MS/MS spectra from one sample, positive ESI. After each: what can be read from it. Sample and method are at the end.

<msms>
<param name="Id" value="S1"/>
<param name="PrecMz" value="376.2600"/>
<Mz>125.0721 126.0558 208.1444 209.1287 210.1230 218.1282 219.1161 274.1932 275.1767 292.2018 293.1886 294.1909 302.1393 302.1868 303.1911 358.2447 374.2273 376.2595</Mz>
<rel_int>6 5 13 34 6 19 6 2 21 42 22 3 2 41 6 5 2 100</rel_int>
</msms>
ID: [M+H]+ of C21H33N3O3; a weak lead is CC(C)(C)C(=O)Nc1cc(NC(=O)C(C)(C)C)cc(NC(=O)C(C)(C)C)c1 or something close to it. Class: Benzene and substituted derivatives. (p = 0.52). RT = 35 s.
Possible structures for C21H33N3O3 [M+H]+ (probability): CC(C)(C)C(=O)Nc1cc(NC(=O)C(C)(C)C)cc(NC(=O)C(C)(C)C)c1 (0.40); not listed (0.60)
Assigned peaks: 125.0721 = C6H9N2O+; 126.0558 = C6H8NO2+; 208.1444 = C11H18N3O+ (C10H16O2 lost); 209.1287 = C11H17N2O2+ (C10H17NO lost); 210.1230 = C10H16N3O2+ (C11H18O lost); 218.1282 = C12H16N3O+ (C9H18O2 lost); 274.1932 = C16H24N3O+ (C5H10O2 lost); 275.1767 = C16H23N2O2+ (C5H11NO lost); 292.2018 = C16H26N3O2+ (C5H8O lost); 302.1868 = C17H24N3O2+ (C4H10O lost); 358.2447 = C21H32N3O2+ (H2O lost); 376.2595 = C21H34N3O3+ precursor

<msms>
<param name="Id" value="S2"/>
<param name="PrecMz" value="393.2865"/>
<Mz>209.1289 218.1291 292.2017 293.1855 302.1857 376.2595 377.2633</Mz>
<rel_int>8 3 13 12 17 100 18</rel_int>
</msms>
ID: [M+NH4]+ of C21H33N3O3; a weak lead is CC(C)(C)C(=O)Nc1cc(NC(=O)C(C)(C)C)cc(NC(=O)C(C)(C)C)c1 or something close to it. (p = 0.52). RT = 35 s.
Possible structures for C21H33N3O3 [M+NH4]+ (probability): CC(C)(C)C(=O)Nc1cc(NC(=O)C(C)(C)C)cc(NC(=O)C(C)(C)C)c1 (0.39); N-[3,5-bis(2-methylbutanoylamino)phenyl]-2-methylbutanamide, CCC(C)C(=O)Nc1cc(NC(=O)C(C)CC)cc(NC(=O)C(C)CC)c1 (0.05); not listed (0.56)
Assigned peaks: 209.1289 = C11H17N2O2+ (C10H20N2O lost); 292.2017 = C16H26N3O2+ (C5H11NO lost); 293.1855 = C16H25N2O3+ (C5H12N2 lost); 376.2595 = C21H34N3O3+ (NH3 lost)

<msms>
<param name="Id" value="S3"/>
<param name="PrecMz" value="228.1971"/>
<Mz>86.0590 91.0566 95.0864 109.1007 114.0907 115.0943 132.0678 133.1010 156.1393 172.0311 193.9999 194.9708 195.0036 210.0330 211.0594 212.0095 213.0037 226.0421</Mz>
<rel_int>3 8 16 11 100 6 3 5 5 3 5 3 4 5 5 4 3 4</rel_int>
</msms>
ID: Best ion formula, uncertain: C13H26NO2+. (p = 0.67). RT = 35 s.
Assigned peaks: 95.0864 = C7H11+ (C6H15NO2 lost); 109.1007 = C8H13+ (C5H13NO2 lost); 114.0907 = C6H12NO+ (C7H14O lost); 133.1010 = C10H13+ (C3H13NO2 lost); 156.1393 = C9H18NO+ (C4H8O lost)

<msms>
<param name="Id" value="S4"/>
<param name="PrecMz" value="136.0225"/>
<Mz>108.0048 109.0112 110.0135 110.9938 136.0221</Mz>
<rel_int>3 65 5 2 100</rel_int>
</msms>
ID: Best ion formula, uncertain: C7H6NS+. (p = 0.54). RT = 36 s.
Assigned peaks: 109.0112 = C6H5S+ (HCN lost); 136.0221 = C7H6NS+ precursor

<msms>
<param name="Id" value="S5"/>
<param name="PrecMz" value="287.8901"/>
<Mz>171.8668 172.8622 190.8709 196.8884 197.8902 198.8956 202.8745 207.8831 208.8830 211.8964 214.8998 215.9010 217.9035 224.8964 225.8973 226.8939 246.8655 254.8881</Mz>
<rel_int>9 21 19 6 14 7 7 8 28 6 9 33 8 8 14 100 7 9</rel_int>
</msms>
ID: Likely inorganic or metal-containing ion. (p = 0.80). RT = 42 s

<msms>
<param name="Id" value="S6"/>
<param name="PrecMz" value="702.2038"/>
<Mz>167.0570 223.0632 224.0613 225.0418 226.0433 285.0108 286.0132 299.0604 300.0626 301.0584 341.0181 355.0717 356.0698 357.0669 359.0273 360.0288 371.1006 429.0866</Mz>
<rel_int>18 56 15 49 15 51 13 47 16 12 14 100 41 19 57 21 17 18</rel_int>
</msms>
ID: Likely siloxane background ion. (p = 0.95). RT = 885 s

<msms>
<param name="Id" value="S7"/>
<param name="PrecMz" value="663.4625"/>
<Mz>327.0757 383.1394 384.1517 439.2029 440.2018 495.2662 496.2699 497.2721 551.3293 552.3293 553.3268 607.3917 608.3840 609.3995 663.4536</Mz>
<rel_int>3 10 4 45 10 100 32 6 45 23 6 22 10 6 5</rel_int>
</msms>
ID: Likely Tris(2,4-di-tert-butylphenyl)phosphate, CC(C)(C)c1ccc(OP(=O)(Oc2ccc(C(C)(C)C)cc2C(C)(C)C)Oc2ccc(C(C)(C)C)cc2C(C)(C)C)c(C(C)(C)C)c1 (C42H63O4P, [M+H]+). (p = 0.84). RT = 890 s.
Possible structures for C42H63O4P [M+H]+ (probability): Tris(2,4-di-tert-butylphenyl)phosphate, CC(C)(C)c1ccc(OP(=O)(Oc2ccc(C(C)(C)C)cc2C(C)(C)C)Oc2ccc(C(C)(C)C)cc2C(C)(C)C)c(C(C)(C)C)c1 (0.84); not listed (0.16)
Assigned peaks: 383.1394 = C22H24O4P+; 439.2029 = C26H32O4P+; 495.2662 = C30H40O4P+ (C12H24 lost); 551.3293 = C34H48O4P+ (C8H16 lost); 607.3917 = C38H56O4P+ (C4H8 lost); 609.3995 = C38H58O4P+ (C4H6 lost); 663.4536 = C42H64O4P+ precursor

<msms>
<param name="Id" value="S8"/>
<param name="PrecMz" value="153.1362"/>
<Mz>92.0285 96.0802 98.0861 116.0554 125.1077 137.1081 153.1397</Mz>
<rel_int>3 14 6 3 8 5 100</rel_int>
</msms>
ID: Best ion formula, uncertain: C9H17N2+. (p = 0.70). RT = 936 s.
Assigned peaks: 96.0802 = C6H10N+ (C3H7N lost); 125.1077 = C7H13N2+ (C2H4 lost); 137.1081 = C8H13N2+ (CH4 lost); 153.1397 = C9H17N2+ precursor

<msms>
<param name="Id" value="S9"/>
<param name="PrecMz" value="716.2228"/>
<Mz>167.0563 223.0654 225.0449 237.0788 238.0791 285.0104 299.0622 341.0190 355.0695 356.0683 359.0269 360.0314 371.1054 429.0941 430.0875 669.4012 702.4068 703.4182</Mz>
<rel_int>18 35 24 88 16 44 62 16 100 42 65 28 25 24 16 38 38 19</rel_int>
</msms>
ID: Likely siloxane background ion. (p = 0.95). RT = 965 s

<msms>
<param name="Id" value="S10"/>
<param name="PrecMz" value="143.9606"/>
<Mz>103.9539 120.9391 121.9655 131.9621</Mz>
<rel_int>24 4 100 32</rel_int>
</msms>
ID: Likely inorganic or metal-containing ion. (p = 0.80). RT = 1002 s

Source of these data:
Instrument: maXis
Study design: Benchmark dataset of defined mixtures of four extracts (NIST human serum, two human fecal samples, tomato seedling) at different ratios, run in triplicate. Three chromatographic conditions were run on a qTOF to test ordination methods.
Sample: run type: blank
Dataset: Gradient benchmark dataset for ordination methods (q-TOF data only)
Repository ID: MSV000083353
